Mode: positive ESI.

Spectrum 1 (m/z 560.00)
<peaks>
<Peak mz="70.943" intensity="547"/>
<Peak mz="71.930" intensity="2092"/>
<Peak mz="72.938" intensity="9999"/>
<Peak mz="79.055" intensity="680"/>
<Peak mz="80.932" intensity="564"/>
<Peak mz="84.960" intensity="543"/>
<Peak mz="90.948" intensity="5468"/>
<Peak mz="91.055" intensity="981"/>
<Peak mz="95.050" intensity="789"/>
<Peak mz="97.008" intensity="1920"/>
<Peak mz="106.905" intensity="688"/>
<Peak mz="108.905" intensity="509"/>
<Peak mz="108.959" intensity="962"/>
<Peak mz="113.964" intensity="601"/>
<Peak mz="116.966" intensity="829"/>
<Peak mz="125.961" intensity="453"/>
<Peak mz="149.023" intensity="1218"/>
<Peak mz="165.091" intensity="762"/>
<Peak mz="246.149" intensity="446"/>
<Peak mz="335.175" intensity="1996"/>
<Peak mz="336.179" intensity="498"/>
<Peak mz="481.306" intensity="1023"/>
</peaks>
Reads as inorganic or metal-containing ion. RT 8.6 min.

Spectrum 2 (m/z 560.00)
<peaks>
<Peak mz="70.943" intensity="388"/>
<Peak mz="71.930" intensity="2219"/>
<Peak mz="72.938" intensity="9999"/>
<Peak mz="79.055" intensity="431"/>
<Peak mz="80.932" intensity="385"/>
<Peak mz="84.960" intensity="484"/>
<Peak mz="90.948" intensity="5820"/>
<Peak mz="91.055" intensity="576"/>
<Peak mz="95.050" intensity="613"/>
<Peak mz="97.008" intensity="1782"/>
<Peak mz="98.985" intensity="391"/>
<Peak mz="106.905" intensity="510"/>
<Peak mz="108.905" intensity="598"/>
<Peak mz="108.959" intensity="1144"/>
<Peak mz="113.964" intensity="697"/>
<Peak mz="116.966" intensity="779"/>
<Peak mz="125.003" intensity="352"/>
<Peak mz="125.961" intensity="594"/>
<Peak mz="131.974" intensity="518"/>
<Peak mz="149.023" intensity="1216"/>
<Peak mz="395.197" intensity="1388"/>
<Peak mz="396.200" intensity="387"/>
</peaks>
Reads as inorganic or metal-containing ion. RT 8.7 min.

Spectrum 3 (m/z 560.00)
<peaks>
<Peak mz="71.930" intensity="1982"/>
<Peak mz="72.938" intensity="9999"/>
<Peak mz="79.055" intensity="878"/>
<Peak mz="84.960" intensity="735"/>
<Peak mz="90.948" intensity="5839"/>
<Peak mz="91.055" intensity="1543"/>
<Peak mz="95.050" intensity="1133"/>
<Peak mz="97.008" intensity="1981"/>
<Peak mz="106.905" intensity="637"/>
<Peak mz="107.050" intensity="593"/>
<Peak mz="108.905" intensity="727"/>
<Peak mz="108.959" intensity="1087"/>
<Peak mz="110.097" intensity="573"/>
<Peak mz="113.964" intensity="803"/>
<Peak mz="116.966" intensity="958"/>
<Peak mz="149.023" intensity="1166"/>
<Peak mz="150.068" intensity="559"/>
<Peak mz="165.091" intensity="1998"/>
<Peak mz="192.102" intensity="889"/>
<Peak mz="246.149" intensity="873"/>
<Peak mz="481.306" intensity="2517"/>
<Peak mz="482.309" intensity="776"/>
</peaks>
Reads as inorganic or metal-containing ion. RT 8.6 min.

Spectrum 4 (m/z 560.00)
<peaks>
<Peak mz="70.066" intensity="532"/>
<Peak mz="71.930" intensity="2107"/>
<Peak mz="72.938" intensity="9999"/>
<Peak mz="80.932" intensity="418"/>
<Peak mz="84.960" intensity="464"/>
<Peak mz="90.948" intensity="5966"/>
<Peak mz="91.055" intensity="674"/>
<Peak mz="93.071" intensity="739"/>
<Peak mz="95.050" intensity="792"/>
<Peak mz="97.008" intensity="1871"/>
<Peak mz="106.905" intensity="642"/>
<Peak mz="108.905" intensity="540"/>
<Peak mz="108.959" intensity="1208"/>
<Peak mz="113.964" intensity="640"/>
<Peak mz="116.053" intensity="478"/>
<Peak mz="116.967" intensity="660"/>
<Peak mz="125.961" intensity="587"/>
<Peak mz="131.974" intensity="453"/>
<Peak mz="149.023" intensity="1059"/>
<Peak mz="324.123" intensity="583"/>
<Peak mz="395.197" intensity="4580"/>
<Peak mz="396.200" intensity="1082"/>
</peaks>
Reads as inorganic or metal-containing ion. RT 8.7 min.

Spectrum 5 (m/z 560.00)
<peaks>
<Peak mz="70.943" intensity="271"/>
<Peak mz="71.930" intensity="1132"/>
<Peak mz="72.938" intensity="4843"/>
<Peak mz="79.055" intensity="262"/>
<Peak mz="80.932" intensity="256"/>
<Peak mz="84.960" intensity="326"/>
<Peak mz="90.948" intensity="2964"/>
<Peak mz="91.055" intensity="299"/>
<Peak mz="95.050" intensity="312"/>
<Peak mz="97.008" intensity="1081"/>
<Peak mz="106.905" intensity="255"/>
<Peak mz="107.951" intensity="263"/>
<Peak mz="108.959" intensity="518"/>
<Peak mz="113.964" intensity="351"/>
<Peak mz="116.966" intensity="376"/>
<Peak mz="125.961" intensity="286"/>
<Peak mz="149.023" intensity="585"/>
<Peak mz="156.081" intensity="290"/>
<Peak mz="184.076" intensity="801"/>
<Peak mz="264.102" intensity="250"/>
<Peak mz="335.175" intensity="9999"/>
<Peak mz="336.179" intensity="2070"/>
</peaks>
Reads as inorganic or metal-containing ion. A better scan would help confirm this. RT 8.5 min.

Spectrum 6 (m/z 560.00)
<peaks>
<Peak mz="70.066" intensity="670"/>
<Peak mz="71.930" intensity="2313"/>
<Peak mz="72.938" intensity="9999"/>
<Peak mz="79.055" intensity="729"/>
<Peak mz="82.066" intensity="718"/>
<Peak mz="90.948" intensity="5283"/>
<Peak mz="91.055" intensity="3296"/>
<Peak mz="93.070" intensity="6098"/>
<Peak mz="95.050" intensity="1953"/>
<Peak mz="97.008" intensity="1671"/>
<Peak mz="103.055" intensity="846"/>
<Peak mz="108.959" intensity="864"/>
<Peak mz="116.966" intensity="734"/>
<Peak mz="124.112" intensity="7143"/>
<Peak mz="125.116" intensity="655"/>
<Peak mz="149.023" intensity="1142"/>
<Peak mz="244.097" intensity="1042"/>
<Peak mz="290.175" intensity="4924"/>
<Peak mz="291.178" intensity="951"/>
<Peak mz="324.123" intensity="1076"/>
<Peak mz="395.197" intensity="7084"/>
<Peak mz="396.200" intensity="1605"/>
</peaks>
Reads as inorganic or metal-containing ion. A better scan would help confirm this. RT 8.8 min.

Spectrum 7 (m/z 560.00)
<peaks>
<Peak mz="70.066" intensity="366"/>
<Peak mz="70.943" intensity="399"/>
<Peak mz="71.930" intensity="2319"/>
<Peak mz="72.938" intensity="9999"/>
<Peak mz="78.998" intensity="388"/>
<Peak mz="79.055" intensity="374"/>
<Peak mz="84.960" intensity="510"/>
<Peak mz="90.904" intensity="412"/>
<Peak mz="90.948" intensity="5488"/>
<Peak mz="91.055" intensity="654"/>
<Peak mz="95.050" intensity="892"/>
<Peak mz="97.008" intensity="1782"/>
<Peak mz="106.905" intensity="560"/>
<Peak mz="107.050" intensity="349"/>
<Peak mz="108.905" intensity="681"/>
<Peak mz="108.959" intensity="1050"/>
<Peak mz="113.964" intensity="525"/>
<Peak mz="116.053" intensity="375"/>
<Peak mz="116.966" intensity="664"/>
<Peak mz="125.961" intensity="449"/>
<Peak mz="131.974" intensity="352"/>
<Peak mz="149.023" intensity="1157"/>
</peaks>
Reads as inorganic or metal-containing ion. RT 8.7 min.

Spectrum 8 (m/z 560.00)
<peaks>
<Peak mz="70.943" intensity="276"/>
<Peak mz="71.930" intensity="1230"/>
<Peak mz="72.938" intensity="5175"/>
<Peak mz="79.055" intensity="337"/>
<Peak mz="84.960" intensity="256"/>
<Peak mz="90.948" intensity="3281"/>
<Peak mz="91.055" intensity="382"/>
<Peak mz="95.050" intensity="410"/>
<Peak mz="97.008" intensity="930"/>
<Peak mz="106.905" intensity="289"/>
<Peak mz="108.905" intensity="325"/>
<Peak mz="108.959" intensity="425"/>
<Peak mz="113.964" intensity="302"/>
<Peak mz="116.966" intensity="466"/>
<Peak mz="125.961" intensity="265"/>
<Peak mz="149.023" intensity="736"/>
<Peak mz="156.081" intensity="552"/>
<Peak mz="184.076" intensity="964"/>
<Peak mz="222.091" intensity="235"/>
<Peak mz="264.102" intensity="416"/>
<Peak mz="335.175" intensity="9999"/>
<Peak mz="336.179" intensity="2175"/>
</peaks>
Reads as inorganic or metal-containing ion. A better scan would help confirm this. RT 8.5 min.

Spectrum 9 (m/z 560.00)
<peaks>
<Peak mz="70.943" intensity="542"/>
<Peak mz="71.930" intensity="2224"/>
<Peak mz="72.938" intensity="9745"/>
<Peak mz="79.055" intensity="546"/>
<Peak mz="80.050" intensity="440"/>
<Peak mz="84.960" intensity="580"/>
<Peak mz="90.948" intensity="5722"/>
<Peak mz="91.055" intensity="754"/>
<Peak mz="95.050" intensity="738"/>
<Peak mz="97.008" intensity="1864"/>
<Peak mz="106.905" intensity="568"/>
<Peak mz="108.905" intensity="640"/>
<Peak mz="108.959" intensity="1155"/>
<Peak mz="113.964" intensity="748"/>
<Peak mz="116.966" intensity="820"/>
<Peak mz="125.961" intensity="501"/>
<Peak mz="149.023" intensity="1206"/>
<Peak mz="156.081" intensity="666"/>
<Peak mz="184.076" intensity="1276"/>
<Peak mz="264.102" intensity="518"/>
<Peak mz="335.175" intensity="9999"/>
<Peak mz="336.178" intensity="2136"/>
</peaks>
Reads as inorganic or metal-containing ion. A better scan would help confirm this. RT 8.5 min.

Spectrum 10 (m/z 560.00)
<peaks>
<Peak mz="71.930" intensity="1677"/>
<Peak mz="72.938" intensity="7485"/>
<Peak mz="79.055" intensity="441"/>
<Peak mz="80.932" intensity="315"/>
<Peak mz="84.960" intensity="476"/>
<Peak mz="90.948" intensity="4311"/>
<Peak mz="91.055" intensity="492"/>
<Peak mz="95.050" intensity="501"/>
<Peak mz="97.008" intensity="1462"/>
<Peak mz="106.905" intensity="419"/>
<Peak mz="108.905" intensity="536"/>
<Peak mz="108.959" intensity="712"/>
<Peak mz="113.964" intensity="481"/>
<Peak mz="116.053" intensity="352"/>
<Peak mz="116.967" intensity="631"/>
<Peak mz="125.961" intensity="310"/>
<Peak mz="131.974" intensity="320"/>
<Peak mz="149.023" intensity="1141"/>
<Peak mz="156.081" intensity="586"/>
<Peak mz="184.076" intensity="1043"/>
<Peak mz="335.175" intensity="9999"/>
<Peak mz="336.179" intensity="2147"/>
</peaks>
Reads as inorganic or metal-containing ion. A better scan would help confirm this. RT 8.6 min.

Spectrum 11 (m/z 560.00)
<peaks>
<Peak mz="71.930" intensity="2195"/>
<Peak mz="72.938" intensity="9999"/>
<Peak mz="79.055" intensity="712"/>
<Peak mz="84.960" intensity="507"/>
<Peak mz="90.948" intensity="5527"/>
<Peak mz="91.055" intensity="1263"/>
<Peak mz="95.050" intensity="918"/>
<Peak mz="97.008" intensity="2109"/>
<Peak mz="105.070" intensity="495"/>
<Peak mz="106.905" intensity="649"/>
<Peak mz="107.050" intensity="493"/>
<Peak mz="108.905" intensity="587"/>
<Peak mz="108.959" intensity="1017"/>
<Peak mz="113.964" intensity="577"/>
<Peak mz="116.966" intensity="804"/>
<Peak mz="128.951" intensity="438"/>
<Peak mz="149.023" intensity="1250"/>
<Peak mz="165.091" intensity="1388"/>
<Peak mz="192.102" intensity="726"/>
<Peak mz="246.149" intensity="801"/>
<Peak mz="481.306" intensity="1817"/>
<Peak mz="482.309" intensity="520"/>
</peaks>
Reads as inorganic or metal-containing ion. RT 8.7 min.

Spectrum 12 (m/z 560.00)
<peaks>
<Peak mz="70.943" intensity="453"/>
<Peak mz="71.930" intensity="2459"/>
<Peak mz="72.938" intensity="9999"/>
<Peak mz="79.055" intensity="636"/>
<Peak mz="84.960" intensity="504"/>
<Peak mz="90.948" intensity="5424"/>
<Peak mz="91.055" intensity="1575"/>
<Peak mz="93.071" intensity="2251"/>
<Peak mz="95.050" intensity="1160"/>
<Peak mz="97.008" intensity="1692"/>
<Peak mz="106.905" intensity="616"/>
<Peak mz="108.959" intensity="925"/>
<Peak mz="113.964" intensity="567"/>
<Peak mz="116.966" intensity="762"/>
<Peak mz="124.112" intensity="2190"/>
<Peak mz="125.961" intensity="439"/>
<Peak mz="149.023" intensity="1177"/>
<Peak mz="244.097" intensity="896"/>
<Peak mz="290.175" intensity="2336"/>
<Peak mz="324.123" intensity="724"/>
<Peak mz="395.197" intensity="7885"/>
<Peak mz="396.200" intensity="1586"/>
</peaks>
Reads as inorganic or metal-containing ion. RT 8.8 min.

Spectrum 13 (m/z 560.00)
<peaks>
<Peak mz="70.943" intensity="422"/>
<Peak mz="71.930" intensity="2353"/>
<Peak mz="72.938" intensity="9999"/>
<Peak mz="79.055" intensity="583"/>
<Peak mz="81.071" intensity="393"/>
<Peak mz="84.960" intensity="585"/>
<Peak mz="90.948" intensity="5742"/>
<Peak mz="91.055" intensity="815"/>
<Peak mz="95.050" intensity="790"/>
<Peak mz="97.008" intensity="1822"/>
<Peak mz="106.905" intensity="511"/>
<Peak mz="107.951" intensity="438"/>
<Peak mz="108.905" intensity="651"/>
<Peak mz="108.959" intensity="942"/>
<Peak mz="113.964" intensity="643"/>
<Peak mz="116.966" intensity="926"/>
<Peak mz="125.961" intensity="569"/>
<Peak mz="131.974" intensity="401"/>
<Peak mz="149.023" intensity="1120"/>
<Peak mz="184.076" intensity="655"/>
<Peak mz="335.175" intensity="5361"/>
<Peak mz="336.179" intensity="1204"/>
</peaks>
Reads as inorganic or metal-containing ion. RT 8.6 min.

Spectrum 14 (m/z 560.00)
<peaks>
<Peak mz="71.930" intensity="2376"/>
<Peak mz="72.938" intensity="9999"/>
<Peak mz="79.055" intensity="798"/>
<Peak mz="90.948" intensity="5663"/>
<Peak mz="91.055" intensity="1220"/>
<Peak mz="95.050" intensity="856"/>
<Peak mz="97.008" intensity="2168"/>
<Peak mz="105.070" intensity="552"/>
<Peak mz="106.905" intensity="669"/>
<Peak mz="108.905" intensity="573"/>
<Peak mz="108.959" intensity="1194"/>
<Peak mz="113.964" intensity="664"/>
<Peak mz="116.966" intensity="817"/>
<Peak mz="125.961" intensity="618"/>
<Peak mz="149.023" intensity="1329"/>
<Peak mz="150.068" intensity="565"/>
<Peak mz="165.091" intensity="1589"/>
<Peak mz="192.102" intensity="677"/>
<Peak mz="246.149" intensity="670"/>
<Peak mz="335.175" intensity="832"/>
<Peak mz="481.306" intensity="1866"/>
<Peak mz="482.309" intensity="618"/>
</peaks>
Reads as inorganic or metal-containing ion. RT 8.6 min.

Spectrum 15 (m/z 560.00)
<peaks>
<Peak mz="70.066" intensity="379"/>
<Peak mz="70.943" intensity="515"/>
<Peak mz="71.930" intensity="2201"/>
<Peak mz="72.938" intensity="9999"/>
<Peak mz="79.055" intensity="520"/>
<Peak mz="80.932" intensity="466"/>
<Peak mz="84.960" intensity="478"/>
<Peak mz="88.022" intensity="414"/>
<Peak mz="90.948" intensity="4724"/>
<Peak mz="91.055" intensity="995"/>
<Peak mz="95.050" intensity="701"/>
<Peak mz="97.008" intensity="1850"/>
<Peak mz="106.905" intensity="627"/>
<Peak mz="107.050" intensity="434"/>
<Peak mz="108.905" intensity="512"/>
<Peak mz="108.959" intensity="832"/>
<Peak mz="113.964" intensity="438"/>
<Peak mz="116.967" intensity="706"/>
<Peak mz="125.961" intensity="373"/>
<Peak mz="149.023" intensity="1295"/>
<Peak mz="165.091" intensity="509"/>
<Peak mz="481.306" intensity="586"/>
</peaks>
Reads as inorganic or metal-containing ion. RT 8.7 min.

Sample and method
Instrument: Q Exactive
Run type: standard
Project: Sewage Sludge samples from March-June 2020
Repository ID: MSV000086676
